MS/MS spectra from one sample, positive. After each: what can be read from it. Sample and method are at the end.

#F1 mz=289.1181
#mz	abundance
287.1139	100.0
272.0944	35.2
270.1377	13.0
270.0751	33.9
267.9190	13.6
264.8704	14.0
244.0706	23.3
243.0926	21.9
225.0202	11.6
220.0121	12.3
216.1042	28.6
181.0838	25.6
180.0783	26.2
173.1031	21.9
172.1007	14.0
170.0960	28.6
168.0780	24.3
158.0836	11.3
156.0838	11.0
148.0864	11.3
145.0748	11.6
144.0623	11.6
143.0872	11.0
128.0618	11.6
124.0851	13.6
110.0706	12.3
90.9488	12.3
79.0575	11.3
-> Best ion formula, uncertain: C15H17N2O4+. Much of the strong signal is not assigned to this ion. Retention 78 s.

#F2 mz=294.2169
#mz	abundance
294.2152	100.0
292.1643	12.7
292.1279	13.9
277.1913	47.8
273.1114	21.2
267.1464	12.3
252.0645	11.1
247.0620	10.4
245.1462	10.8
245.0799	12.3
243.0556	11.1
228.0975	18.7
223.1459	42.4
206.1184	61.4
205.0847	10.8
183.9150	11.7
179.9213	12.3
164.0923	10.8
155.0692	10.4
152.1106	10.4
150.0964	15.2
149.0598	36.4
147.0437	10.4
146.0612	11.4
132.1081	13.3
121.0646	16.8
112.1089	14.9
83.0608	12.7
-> Fragments with one fitting formula: 121.0646 C8H9O+, 83.0608 C4H7N2+. No confident formula. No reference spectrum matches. Retention 71 s.

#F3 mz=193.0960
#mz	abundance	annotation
193.0962	100.0	C10H13N2O2+ (precursor)
175.0824	3.9
171.0768	2.0
171.0229	1.8
170.0702	1.8
163.0911	1.6
150.0930	9.6
149.0847	2.7
148.0966	7.9
147.0924	29.1	C9H11N2+
147.0671	1.6
146.0626	4.5
145.0751	1.3	C9H9N2+
137.1405	1.5
137.0682	1.2
135.0397	1.6
135.0047	1.6
134.0565	1.4
133.0722	1.3
132.0685	5.3	C8H8N2+•
124.0752	1.2	C7H10NO+
122.0575	2.0
122.0413	2.2
121.1034	1.5
120.0782	4.3
108.0806	1.2	C7H10N+
107.0483	3.0	C7H7O+
95.0495	1.5	C6H7O+
-> Ion C10H13N2O2+, likely [M+H]+ of C10H12N2O2; structure open. A better scan would help confirm this. Retention 45 s.

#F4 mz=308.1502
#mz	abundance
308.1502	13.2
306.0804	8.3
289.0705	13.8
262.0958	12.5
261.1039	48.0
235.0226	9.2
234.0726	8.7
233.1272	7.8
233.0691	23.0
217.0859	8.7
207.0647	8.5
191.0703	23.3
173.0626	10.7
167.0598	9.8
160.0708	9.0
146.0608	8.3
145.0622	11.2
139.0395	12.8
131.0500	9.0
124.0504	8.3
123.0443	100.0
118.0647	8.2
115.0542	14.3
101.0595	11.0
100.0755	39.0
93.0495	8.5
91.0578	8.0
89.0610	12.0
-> Fragments with one fitting formula: 139.0395 C7H7O3+, 123.0443 C7H7O2+, 118.0647 C8H8N+, 115.0542 C9H7+, 101.0595 C5H9O2+, 100.0755 C5H10NO+. No confident formula. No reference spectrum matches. Retention 147 s.

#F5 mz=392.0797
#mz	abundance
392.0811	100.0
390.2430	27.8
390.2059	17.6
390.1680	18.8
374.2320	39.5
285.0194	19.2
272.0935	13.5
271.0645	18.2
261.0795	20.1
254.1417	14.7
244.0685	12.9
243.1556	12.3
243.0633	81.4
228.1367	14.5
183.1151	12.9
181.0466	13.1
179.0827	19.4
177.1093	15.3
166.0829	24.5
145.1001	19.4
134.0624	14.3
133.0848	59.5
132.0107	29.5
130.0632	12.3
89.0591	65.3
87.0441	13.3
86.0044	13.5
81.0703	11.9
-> Fragments with one fitting formula: 89.0591 C4H9O2+, 87.0441 C4H7O2+, 81.0703 C6H9+. No confident formula. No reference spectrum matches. Retention 145 s.

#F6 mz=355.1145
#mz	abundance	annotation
355.1098	4.4
353.2746	4.1
353.2393	3.9
353.1780	3.3
337.0870	4.1
280.1394	3.4
268.0570	3.4
266.1158	3.1
245.0265	4.0
243.0728	4.6
241.0392	4.8
230.0709	4.2
225.0549	5.6	C14H9O3+
223.0255	7.1
216.0905	3.0
207.0498	13.2
205.0177	5.5
199.0830	4.0
190.0552	17.9
189.0518	100.0	C9H10NaO3+
188.0415	5.6
173.0803	5.6	C8H13O4+
171.0645	5.9	C8H11O4+
154.0832	3.2
151.0582	5.4
150.1105	3.4
149.0589	8.1	C9H9O2+
134.0596	3.8
-> Best ion formula, uncertain: C18H20NaO6+. Retention 98 s.

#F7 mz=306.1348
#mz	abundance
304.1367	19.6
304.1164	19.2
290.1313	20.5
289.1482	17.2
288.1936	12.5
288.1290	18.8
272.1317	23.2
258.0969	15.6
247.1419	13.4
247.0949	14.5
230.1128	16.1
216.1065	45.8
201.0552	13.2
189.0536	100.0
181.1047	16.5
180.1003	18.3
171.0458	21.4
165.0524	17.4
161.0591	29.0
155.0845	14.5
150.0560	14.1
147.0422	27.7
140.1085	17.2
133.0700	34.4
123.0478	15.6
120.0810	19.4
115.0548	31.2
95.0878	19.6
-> Fragments with one fitting formula: 155.0845 C12H11+, 120.0810 C8H10N+, 115.0548 C9H7+. No confident formula. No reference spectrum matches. Retention 155 s.

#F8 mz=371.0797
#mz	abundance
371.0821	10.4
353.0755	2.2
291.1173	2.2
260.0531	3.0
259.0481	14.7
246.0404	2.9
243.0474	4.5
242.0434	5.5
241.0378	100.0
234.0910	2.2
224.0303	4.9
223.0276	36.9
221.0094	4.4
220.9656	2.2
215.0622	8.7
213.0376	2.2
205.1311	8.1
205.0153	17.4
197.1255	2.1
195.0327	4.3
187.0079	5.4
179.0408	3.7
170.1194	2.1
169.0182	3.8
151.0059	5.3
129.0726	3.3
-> Reads as metal adduct ion. Retention 89 s.

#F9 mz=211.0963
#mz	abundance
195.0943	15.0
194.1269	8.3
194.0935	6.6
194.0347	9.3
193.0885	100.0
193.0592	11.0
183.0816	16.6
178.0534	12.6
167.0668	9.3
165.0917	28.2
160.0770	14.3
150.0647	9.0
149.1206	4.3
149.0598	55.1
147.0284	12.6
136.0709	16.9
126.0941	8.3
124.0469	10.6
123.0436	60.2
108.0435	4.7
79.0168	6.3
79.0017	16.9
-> Best ion formula, uncertain: C11H15O4+. A better scan would help confirm this. Retention 138 s.

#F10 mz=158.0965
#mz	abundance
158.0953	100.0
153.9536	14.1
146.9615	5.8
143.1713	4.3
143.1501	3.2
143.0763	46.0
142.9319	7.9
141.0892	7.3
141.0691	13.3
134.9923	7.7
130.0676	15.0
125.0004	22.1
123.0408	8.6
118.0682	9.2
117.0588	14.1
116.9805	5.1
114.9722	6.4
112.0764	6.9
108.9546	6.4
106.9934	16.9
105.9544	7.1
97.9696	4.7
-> Best ion formula, uncertain: C11H12N+. Retention 53 s.

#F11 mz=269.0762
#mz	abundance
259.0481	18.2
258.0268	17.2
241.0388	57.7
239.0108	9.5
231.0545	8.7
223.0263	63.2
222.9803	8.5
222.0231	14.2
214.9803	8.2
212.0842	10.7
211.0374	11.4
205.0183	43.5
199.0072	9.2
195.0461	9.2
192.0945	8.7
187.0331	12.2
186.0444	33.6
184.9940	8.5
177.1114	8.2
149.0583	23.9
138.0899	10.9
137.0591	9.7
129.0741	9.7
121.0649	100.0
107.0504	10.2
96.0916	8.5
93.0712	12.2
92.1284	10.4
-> No confident formula. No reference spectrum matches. Retention 101 s.

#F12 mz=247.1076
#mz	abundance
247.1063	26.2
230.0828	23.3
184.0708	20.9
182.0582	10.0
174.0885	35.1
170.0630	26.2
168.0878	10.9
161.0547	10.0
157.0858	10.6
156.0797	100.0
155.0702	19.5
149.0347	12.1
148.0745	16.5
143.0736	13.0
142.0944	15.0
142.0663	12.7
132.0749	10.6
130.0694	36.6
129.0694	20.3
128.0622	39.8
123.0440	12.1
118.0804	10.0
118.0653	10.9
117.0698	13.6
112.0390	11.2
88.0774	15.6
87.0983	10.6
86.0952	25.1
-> Composition C13H15N2O3+; not identified further. Retention 48 s.

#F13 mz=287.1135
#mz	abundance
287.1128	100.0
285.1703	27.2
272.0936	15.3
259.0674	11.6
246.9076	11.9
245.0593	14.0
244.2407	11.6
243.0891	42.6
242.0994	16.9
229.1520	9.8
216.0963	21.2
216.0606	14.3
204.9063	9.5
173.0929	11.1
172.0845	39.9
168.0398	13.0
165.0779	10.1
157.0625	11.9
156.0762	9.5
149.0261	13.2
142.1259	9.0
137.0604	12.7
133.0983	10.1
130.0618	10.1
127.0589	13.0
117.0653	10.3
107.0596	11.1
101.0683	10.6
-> Best ion formula, uncertain: C14H15N4O3+. Retention 79 s.

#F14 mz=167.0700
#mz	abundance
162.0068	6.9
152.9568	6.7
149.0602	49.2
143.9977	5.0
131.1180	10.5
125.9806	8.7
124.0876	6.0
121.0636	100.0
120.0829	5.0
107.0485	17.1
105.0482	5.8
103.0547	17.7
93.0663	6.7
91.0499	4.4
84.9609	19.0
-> Composition C9H11O3+; not identified further. A better scan would help confirm this. Retention 95 s.

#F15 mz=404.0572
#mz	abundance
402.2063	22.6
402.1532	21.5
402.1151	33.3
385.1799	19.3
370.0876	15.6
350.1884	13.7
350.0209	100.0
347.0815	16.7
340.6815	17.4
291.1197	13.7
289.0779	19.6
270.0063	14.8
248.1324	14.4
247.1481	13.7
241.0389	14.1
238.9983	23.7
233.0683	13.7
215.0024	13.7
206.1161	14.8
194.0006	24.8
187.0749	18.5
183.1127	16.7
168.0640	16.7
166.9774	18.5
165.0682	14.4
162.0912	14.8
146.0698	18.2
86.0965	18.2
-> Fragments with one fitting formula: 86.0965 C5H12N+. No confident formula. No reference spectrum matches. Retention 103 s.

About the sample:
Species: Homo sapiens
Mass spectrometer: maXis
Study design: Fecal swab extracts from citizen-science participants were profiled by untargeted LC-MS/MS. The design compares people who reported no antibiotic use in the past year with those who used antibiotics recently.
Method: RP C18 LC-MS/MS positive, maXis qTOF
Extract: 90% ethanol
Material: feces (swab extract)
Dataset: AMG 500 antibiotics 09222016
